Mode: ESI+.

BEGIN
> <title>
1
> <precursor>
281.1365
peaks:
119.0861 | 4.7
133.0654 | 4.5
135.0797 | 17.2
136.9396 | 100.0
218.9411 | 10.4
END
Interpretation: Tentative composition C15H21O5+. A better scan would help confirm this. Some main peaks are unassigned, so the spectrum may be mixed. Elutes at 0.5 min.

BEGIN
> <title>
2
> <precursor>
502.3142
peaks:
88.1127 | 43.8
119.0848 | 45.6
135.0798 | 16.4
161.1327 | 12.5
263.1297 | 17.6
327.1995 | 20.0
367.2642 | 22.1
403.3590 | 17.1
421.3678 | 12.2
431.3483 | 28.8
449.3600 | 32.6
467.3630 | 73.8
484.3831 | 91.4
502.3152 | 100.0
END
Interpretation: Small ions: 161.1327 C12H17+, 119.0848 C9H11+, 88.1127 C5H14N+. Elutes at 1.1 min.

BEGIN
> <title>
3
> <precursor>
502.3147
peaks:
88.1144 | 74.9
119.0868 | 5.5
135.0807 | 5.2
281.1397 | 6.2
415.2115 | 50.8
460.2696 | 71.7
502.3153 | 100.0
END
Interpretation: Neutral losses: C3H6 to 460.2696. Small ions: 135.0807 C9H11O+. Elutes at 0.6 min.

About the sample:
Source: Homo sapiens
Study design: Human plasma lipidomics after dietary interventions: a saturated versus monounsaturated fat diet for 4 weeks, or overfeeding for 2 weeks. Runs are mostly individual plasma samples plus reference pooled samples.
Material: plasma
Study: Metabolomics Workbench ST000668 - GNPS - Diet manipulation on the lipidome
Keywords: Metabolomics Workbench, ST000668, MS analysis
